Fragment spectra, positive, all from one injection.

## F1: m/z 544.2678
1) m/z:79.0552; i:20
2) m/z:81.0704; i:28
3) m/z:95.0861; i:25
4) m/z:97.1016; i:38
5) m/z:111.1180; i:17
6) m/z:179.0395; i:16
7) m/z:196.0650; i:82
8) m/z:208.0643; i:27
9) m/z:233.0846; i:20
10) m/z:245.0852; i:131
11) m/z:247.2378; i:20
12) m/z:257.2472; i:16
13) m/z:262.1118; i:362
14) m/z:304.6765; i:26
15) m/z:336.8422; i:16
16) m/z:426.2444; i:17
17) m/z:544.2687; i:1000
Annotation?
By mass alone: 97.1016 C7H13+, 95.0861 C7H11+, 81.0704 C6H9+, 79.0552 C6H7+. It comes off at 527 s.

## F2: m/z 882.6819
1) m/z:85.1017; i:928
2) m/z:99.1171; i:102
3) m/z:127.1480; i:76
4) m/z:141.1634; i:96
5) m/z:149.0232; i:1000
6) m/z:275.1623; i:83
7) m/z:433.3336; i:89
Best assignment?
Likely formula C27H44O4 ([2M+NH4]+, ion C54H92NO8+). This ion alone may not settle the call. It comes off at 529 s.
Fragment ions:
- 433.3336: C27H45O4+
- 149.0232: C8H5O3+
- 141.1634: C10H21+
- 127.1480: C9H19+
- 99.1171: C7H15+
- 85.1017: C6H13+

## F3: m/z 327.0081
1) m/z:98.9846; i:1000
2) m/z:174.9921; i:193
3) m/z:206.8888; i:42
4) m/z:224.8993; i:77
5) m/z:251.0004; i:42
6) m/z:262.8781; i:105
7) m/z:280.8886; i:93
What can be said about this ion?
Likely formula C9H18Cl3O4P ([M+H]+, ion C9H19Cl3O4P+). It comes off at 538 s.

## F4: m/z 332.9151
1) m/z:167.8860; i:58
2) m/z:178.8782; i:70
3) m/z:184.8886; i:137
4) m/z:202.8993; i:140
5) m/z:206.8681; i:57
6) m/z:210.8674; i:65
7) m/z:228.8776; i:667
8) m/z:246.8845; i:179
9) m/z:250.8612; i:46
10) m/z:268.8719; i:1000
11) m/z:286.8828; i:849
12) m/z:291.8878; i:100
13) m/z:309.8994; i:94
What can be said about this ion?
Reads as inorganic or metal-containing ion. It comes off at 539 s.

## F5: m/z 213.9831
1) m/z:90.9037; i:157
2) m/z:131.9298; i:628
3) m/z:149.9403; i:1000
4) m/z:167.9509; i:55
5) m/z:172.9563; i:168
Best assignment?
Reads as inorganic or metal-containing ion. It comes off at 541 s.

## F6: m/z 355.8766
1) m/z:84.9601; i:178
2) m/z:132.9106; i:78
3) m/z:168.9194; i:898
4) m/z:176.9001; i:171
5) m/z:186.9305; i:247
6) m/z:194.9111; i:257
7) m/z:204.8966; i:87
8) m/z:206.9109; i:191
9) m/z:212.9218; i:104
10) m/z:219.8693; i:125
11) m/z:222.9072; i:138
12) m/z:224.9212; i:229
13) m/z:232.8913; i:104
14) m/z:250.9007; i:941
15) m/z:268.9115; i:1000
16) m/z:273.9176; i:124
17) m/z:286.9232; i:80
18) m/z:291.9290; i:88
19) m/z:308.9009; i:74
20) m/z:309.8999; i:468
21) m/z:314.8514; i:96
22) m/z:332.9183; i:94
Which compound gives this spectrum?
Reads as inorganic or metal-containing ion. It comes off at 542 s.

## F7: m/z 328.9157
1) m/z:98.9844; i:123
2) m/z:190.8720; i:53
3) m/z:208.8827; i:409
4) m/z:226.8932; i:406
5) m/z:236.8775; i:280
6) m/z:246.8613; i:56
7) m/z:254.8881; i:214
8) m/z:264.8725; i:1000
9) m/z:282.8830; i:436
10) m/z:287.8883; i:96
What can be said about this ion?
Reads as inorganic or metal-containing ion. It comes off at 542 s.

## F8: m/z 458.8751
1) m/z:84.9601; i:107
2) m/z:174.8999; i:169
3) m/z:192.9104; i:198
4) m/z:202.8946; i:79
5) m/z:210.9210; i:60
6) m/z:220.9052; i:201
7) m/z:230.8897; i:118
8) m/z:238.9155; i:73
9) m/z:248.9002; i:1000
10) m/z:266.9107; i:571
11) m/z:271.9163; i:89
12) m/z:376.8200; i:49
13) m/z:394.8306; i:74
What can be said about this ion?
Reads as inorganic or metal-containing ion. It comes off at 544 s.

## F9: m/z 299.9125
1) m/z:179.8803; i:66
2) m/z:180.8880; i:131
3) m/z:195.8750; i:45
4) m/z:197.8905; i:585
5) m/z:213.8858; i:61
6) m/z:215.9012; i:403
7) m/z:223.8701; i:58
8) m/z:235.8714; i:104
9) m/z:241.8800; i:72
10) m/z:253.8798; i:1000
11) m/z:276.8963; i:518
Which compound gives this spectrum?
Reads as inorganic or metal-containing ion. It comes off at 545 s.

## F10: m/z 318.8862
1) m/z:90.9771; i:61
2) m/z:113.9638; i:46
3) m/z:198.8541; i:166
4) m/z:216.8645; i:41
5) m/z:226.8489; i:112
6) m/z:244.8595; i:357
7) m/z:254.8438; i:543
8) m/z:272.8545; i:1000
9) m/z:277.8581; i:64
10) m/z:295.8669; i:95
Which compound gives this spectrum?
Reads as inorganic or metal-containing ion. It comes off at 545 s.

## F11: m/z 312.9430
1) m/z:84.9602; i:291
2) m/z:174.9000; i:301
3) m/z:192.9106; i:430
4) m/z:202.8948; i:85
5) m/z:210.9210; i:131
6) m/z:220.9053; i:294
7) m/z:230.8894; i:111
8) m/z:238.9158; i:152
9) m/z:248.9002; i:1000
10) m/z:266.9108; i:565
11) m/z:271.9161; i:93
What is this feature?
Reads as inorganic or metal-containing ion. It comes off at 546 s.

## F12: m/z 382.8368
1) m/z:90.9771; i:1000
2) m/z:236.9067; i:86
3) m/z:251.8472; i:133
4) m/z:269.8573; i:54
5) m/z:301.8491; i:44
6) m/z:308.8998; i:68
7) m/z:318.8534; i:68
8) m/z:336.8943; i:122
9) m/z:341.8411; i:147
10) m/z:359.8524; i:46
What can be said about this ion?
Reads as inorganic or metal-containing ion. It comes off at 546 s.

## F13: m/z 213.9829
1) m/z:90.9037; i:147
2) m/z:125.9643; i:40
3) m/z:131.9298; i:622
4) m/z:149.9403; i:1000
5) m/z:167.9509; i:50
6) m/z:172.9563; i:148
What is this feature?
Reads as inorganic or metal-containing ion. It comes off at 547 s.

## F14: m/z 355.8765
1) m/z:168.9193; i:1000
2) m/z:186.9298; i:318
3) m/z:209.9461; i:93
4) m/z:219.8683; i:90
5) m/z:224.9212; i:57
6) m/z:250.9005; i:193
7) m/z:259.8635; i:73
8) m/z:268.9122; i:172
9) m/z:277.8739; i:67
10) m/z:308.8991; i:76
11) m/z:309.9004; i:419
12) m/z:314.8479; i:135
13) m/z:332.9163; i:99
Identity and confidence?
Reads as inorganic or metal-containing ion. It comes off at 547 s.

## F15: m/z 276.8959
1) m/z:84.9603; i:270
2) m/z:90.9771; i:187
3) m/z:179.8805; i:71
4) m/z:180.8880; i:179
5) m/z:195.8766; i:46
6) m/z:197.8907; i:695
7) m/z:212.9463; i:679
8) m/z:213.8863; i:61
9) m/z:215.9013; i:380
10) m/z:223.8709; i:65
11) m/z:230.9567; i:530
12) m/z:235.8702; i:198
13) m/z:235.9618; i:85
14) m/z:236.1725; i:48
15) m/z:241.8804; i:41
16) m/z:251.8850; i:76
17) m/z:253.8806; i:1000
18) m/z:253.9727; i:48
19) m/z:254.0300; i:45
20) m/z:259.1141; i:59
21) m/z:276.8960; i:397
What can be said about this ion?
Reads as inorganic or metal-containing ion. It comes off at 547 s.

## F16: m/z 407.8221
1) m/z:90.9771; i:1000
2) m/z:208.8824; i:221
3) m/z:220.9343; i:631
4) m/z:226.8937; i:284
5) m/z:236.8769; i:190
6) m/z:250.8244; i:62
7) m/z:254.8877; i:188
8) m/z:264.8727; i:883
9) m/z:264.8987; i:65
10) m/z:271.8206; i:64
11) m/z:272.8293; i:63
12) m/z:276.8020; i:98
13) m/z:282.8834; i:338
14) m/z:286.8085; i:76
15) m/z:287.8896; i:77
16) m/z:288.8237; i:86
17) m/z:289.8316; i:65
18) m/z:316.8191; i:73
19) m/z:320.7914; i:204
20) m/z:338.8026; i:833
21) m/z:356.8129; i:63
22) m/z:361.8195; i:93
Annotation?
Reads as inorganic or metal-containing ion. It comes off at 548 s.

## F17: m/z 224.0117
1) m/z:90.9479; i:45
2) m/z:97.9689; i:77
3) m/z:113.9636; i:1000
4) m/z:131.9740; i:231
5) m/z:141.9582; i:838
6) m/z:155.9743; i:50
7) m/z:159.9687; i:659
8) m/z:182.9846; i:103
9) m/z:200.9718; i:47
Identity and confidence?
Reads as inorganic or metal-containing ion. It comes off at 548 s.

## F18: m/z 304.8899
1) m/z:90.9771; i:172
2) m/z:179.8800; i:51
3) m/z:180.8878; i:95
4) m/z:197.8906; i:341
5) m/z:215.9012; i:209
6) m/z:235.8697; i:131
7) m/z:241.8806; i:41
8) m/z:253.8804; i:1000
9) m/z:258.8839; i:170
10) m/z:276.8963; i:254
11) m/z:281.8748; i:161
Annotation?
Reads as inorganic or metal-containing ion. It comes off at 548 s.

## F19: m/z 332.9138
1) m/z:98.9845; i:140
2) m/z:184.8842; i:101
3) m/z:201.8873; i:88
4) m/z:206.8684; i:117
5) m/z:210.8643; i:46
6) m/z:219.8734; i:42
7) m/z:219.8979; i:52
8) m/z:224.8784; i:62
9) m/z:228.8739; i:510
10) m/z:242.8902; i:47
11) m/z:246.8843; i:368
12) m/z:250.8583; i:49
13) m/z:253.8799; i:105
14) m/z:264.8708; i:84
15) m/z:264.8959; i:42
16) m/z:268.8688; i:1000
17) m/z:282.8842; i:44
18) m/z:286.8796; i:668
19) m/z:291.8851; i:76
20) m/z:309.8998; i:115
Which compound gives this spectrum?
Reads as inorganic or metal-containing ion. It comes off at 549 s.

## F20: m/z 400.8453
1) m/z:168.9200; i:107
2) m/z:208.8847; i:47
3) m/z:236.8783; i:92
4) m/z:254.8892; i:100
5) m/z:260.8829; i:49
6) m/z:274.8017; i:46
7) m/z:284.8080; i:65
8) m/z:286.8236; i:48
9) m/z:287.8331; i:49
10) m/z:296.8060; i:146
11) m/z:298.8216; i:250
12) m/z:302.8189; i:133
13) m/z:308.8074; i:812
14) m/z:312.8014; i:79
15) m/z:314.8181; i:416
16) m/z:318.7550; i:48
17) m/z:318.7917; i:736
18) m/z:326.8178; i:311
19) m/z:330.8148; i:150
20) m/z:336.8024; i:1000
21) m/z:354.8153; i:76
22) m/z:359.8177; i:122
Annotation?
Reads as inorganic or metal-containing ion. It comes off at 549 s.

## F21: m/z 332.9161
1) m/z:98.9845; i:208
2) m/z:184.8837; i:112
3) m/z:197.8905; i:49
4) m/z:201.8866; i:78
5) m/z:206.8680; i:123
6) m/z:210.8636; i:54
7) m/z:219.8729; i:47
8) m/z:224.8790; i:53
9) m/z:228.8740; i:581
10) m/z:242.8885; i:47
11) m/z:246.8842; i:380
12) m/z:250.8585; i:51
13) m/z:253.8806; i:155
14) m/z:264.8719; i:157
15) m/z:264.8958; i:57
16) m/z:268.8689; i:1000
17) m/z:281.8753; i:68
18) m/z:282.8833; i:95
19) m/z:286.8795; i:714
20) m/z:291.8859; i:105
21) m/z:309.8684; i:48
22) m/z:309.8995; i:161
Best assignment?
Reads as inorganic or metal-containing ion. It comes off at 550 s.

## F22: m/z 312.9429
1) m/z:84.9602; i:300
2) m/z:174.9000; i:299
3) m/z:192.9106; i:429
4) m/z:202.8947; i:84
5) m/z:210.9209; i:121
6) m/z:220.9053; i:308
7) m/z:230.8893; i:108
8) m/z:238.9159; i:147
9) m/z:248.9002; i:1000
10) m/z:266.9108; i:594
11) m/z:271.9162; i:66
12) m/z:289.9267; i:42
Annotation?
Reads as inorganic or metal-containing ion. It comes off at 551 s.

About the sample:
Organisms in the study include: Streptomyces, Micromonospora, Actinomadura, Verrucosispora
Instrument: Q Exactive
Study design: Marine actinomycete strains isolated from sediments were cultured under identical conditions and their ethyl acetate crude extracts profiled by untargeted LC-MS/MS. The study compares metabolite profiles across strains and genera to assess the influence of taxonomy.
Sample metadata: method: Q Exactive, C18, positive mode; extract: ethyl acetate; medium: medium A1; material: bacterial culture crude extract; time: 7 days; strain: PTE-023
Project: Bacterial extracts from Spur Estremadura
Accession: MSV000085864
